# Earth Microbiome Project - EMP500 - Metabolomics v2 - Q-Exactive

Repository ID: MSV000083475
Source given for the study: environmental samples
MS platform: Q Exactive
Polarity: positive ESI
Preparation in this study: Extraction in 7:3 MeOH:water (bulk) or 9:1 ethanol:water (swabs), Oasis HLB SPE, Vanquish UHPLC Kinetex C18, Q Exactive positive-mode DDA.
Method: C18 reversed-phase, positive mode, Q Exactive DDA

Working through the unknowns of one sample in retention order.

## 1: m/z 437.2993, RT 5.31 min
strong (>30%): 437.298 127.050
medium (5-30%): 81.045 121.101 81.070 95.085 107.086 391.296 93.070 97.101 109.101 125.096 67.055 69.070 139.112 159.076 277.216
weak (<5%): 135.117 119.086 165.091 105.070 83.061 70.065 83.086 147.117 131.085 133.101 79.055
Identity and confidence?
By mass alone: 159.076 C6H11N2O3+, 139.112 C9H15O+, 127.050 C5H7N2O2+, 125.096 C8H13O+, 109.101 C8H13+, 107.086 C8H11+, 97.101 C7H13+, 95.085 C7H11+, 93.070 C7H9+, 81.070 C6H9+, 81.045 C4H5N2+, 69.070 C5H9+, 67.055 C5H7+.

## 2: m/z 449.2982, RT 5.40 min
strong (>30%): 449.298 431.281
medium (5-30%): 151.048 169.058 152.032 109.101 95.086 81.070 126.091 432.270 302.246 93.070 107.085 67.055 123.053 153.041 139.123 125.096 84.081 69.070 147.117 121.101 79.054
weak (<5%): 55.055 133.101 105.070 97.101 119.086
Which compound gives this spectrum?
C23H42N2NaO5+; most likely C23H42N2O5 as [M+Na]+. No structure assigned. Likely class: Carboxylic acids and derivatives.
Peaks: 55.055 C4H7+; 67.055 C5H7+; 69.070 C5H9+; 79.054 C6H7+; 81.070 C6H9+; 84.081 C5H10N+; 93.070 C7H9+; 95.086 C7H11+; 97.101 C7H13+; 105.070 C8H9+; 107.085 C8H11+; 109.101 C8H13+; 119.086 C9H11+; 123.053 C4H8N2NaO+; 125.096 C8H13O+; 126.091 C7H12NO+; 139.123 C8H15N2+; 147.117 C11H15+; 151.048 C5H8N2NaO2+; 152.032 C5H7NNaO3+; 169.058 C5H10N2NaO3+; 302.246 C18H33NNaO+ loss of C5H9NO4; 449.298 precursor

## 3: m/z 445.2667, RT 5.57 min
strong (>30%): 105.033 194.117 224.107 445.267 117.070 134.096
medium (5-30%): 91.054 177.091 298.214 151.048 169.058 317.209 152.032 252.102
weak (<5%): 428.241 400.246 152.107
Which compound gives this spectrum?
Formula candidates: C23H38N2NaO5+ (95% of fragment height). By mass alone: 134.096 C9H12N+, 117.070 C9H9+, 91.054 C7H7+.

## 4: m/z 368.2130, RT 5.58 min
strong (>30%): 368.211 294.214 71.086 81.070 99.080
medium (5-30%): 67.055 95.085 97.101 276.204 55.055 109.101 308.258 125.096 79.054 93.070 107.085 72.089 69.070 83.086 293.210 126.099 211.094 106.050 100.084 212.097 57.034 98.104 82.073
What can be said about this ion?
By mass alone: 125.096 C8H13O+, 109.101 C8H13+, 107.085 C8H11+, 106.050 C3H8NO3+, 99.080 C6H11O+, 97.101 C7H13+, 95.085 C7H11+, 93.070 C7H9+, 83.086 C6H11+, 81.070 C6H9+, 79.054 C6H7+, 71.086 C5H11+, 69.070 C5H9+, 67.055 C5H7+, 57.034 C3H5O+, 55.055 C4H7+.

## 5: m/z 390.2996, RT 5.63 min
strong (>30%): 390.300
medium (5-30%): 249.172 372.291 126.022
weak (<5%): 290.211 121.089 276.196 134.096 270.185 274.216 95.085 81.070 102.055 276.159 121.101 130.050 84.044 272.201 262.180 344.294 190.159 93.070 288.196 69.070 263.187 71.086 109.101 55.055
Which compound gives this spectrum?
Tentative composition C24H40NO3+.
Peaks: 55.055 C4H7+; 69.070 C5H9+; 71.086 C5H11+; 81.070 C6H9+; 84.044 C4H6NO+; 93.070 C7H9+; 95.085 C7H11+; 102.055 C4H8NO2+; 109.101 C8H13+; 130.050 C5H8NO3+; 134.096 C9H12N+; 190.159 C13H20N+; 249.172 C15H23NO2+•; 262.180 C16H24NO2+ loss of C8H16O; 272.201 C18H26NO+ loss of C6H14O2; 274.216 C18H28NO+ loss of C6H12O2; 276.159 C16H22NO3+ loss of C8H18; 276.196 C17H26NO2+ loss of C7H14O; 288.196 C18H26NO2+ loss of C6H14O; 290.211 C18H28NO2+ loss of C6H12O; 344.294 C23H38NO+ loss of CH2O2; 372.291 C24H38NO2+ loss of H2O; 390.300 precursor

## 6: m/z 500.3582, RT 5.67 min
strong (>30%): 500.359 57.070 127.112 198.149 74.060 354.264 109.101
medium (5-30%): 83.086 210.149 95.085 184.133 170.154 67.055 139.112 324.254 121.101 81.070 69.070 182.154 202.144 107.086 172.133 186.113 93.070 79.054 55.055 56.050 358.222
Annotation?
Tentative composition C27H50NO7+.
Peaks: 55.055 C4H7+; 56.050 C3H6N+; 57.070 C4H9+; 67.055 C5H7+; 69.070 C5H9+; 74.060 C3H8NO+; 79.054 C6H7+; 81.070 C6H9+; 83.086 C6H11+; 93.070 C7H9+; 95.085 C7H11+; 107.086 C8H11+; 109.101 C8H13+; 127.112 C8H15O+; 139.112 C9H15O+; 170.154 C10H20NO+; 172.133 C9H18NO2+; 182.154 C11H20NO+; 184.133 C10H18NO2+; 186.113 C9H16NO3+; 198.149 C11H20NO2+; 202.144 C10H20NO3+; 210.149 C12H20NO2+; 324.254 C19H34NO3+ loss of C8H16O4; 354.264 C20H36NO4+ loss of C7H14O3; 358.222 C18H32NO6+ loss of C9H18O; 500.359 precursor

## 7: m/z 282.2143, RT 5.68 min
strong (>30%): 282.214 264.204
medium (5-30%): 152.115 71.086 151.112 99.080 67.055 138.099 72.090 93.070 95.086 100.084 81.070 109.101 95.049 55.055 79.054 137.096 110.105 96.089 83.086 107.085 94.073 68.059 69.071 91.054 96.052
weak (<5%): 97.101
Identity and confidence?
Composition C17H29O3+; not identified further. The selected precursor is its M+1 isotope peak.

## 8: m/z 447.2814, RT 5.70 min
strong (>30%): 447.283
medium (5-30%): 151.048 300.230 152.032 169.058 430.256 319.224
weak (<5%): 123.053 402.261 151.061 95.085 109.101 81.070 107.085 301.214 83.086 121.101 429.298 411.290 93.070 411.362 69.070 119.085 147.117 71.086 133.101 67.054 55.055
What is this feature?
Formula candidates: C23H40N2NaO5+ (87% of fragment height). Mass differences fit NH3 to 430.256. By mass alone: 151.061 C6H7N4O+, 147.117 C11H15+, 119.085 C9H11+, 109.101 C8H13+, 107.085 C8H11+, 95.085 C7H11+, 93.070 C7H9+, 83.086 C6H11+, 81.070 C6H9+, 71.086 C5H11+, 69.070 C5H9+, 67.054 C5H7+, 55.055 C4H7+.

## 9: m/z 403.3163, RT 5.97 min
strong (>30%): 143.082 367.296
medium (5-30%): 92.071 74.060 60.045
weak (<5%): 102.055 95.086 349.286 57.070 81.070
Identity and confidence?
Formula candidates: C21H43N2O5+ (91% of fragment height). The first would be C21H42N2O5 as [M+H]+. If C21H43N2O5+: fragment formulas: 367.296 C21H39N2O3+, 143.082 C6H11N2O2+, 102.055 C4H8NO2+, 92.071 C3H10NO2+, 74.060 C3H8NO+, 60.045 C2H6NO+. Mass differences fit 2 H2O to 367.296.

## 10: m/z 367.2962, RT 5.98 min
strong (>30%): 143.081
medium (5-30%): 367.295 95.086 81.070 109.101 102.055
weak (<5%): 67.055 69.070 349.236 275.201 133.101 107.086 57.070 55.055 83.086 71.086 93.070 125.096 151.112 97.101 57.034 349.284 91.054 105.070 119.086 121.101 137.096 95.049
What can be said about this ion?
Formula candidates: C21H39N2O3+ (96% of fragment height). The first would be C21H38N2O3 as [M+H]+. If C21H39N2O3+: main product ions: 275.201 C18H27O2+, 143.081 C6H11N2O2+, 109.101 C8H13+, 107.086 C8H11+, 102.055 C4H8NO2+, 95.086 C7H11+, 81.070 C6H9+, 69.070 C5H9+, 67.055 C5H7+.

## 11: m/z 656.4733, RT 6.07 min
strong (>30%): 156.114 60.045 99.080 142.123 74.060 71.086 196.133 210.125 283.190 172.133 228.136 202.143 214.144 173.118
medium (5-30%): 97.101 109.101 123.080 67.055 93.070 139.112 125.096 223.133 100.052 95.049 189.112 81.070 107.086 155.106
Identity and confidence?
Formula candidates: C36H66NO9+ (100% of fragment height). If C36H66NO9+: main product ions: 283.190 C16H27O4+, 223.133 C13H19O3+, 214.144 C11H20NO3+, 202.143 C10H20NO3+, 196.133 C11H18NO2+, 189.112 C9H17O4+, 173.118 C9H17O3+, 172.133 C9H18NO2+, 155.106 C9H15O2+, 139.112 C9H15O+, 125.096 C8H13O+, 123.080 C8H11O+, 109.101 C8H13+, 107.086 C8H11+, 99.080 C6H11O+, 97.101 C7H13+, 95.049 C6H7O+, 93.070 C7H9+, 81.070 C6H9+, 71.086 C5H11+, 67.055 C5H7+.

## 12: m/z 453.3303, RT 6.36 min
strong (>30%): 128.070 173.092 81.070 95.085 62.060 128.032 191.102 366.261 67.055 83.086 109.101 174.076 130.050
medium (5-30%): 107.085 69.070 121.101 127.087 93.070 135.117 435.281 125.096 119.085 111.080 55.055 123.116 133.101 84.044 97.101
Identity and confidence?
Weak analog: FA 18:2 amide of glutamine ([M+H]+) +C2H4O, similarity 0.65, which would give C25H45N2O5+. By mass alone: 174.076 C7H12NO4+, 173.092 C7H13N2O3+, 130.050 C5H8NO3+, 128.070 C6H10NO2+, 127.087 C6H11N2O+, 125.096 C8H13O+, 123.116 C9H15+, 119.085 C9H11+, 111.080 C7H11O+, 109.101 C8H13+, 107.085 C8H11+, 97.101 C7H13+, 95.085 C7H11+, 93.070 C7H9+, 84.044 C4H6NO+, 83.086 C6H11+, 81.070 C6H9+, 69.070 C5H9+, 67.055 C5H7+, 62.060 C2H8NO+, 55.055 C4H7+.

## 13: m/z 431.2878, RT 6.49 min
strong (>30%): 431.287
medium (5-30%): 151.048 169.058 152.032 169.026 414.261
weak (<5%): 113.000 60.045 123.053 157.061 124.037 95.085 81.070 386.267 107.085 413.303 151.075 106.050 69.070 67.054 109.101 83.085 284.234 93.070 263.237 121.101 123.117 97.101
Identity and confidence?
C23H40N2NaO4+; most likely C23H40N2O4 as [M+Na]+. No structure assigned. Likely class: Carboxylic acids and derivatives.
Peaks: 60.045 C2H6NO+; 67.054 C5H7+; 69.070 C5H9+; 81.070 C6H9+; 83.085 C6H11+; 93.070 C7H9+; 95.085 C7H11+; 97.101 C7H13+; 106.050 C3H8NO3+; 107.085 C8H11+; 109.101 C8H13+; 123.053 C4H8N2NaO+; 123.117 C9H15+; 124.037 C4H7NNaO2+; 151.048 C5H8N2NaO2+; 151.075 C9H11O2+; 152.032 C5H7NNaO3+; 157.061 C6H9N2O3+; 169.058 C5H10N2NaO3+; 263.237 C18H31O+ loss of C5H9N2NaO3; 284.234 C18H31NNa+ loss of C5H9NO4; 386.267 C22H37NNaO3+ loss of CH3NO; 414.261 C23H37NNaO4+ loss of NH3; 431.287 precursor

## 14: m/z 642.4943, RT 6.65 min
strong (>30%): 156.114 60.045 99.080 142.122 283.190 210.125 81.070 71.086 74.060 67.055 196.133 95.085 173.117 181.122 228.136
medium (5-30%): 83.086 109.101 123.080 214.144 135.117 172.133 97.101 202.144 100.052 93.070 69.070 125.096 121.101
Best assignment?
Tentative composition C36H68NO8+. This ion alone may not settle the call.
Peaks: 60.045 C2H6NO+; 67.055 C5H7+; 69.070 C5H9+; 71.086 C5H11+; 74.060 C3H8NO+; 81.070 C6H9+; 83.086 C6H11+; 93.070 C7H9+; 95.085 C7H11+; 97.101 C7H13+; 99.080 C6H11O+; 109.101 C8H13+; 123.080 C8H11O+; 125.096 C8H13O+; 142.122 C8H16NO+; 172.133 C9H18NO2+; 173.117 C9H17O3+; 181.122 C11H17O2+; 196.133 C11H18NO2+; 202.144 C10H20NO3+; 210.125 C12H18O3+•; 214.144 C11H20NO3+; 283.190 C16H27O4+

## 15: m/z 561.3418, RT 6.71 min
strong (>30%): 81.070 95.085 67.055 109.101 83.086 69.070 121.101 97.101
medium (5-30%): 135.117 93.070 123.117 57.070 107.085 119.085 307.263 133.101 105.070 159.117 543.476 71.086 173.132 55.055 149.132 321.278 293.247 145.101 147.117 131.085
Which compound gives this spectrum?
Tentative composition C30H50NaO8+. The call may need more than this one scan.
Peaks: 55.055 C4H7+; 57.070 C4H9+; 67.055 C5H7+; 69.070 C5H9+; 71.086 C5H11+; 81.070 C6H9+; 83.086 C6H11+; 93.070 C7H9+; 95.085 C7H11+; 97.101 C7H13+; 105.070 C8H9+; 107.085 C8H11+; 109.101 C8H13+; 119.085 C9H11+; 123.117 C9H15+; 131.085 C10H11+; 145.101 C11H13+; 147.117 C11H15+; 149.132 C11H17+; 159.117 C12H15+; 173.132 C13H17+; 293.247 C19H33O2+; 307.263 C20H35O2+; 321.278 C21H37O2+

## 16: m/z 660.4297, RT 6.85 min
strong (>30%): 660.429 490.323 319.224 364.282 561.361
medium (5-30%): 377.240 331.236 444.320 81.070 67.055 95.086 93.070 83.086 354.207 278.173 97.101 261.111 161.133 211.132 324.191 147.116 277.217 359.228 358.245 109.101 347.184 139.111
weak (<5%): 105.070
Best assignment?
Tentative composition C33H59N5NaO7+.
Peaks: 67.055 C5H7+; 81.070 C6H9+; 83.086 C6H11+; 93.070 C7H9+; 95.086 C7H11+; 97.101 C7H13+; 105.070 C8H9+; 109.101 C8H13+; 139.111 C9H15O+; 147.116 C11H15+; 161.133 C12H17+; 211.132 C10H17N3O2+•; 278.173 C14H25NNaO3+; 319.224 C18H32NaO3+; 324.191 C16H26N3O4+; 331.236 C18H32N2NaO2+; 354.207 C22H28NO3+; 358.245 C16H32N5O4+; 359.228 C16H31N4O5+; 364.282 C20H39NNaO3+; 444.320 C24H43N3NaO3+; 561.361 C28H50N4NaO6+ loss of C5H9NO; 660.429 precursor

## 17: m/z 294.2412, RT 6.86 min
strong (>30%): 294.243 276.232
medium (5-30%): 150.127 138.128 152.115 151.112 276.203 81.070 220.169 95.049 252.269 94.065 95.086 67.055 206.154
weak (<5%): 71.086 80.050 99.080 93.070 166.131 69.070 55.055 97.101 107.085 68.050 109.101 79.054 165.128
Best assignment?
Mass differences fit H2O to 276.232. By mass alone: 165.128 C11H17O+, 151.112 C10H15O+, 150.127 C10H16N+, 138.128 C9H16N+, 109.101 C8H13+, 107.085 C8H11+, 99.080 C6H11O+, 97.101 C7H13+, 95.086 C7H11+, 95.049 C6H7O+, 94.065 C6H8N+, 93.070 C7H9+, 81.070 C6H9+, 80.050 C5H6N+, 79.054 C6H7+, 71.086 C5H11+, 69.070 C5H9+, 68.050 C4H6N+, 67.055 C5H7+.

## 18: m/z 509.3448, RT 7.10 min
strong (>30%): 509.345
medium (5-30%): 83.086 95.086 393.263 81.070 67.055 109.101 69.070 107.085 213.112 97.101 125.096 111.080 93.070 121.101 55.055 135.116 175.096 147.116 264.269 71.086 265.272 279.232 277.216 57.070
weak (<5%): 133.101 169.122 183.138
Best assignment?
By mass alone: 169.122 C10H17O2+, 147.116 C11H15+, 125.096 C8H13O+, 111.080 C7H11O+, 109.101 C8H13+, 107.085 C8H11+, 97.101 C7H13+, 95.086 C7H11+, 93.070 C7H9+, 83.086 C6H11+, 81.070 C6H9+, 71.086 C5H11+, 69.070 C5H9+, 67.055 C5H7+, 57.070 C4H9+, 55.055 C4H7+.

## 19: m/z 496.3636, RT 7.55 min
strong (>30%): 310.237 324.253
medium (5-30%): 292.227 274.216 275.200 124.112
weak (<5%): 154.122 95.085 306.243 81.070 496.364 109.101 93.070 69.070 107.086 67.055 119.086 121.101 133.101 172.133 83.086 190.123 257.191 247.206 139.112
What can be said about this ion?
Tentative composition C28H50NO6+.
Peaks: 81.070 C6H9+; 93.070 C7H9+; 95.085 C7H11+; 109.101 C8H13+; 124.112 C8H14N+; 154.122 C9H16NO+; 274.216 C18H28NO+; 275.200 C18H27O2+; 292.227 C18H30NO2+; 306.243 C19H32NO2+ loss of C9H18O4; 310.237 C18H32NO3+ loss of C10H18O3; 324.253 C19H34NO3+ loss of C9H16O3; 496.364 precursor
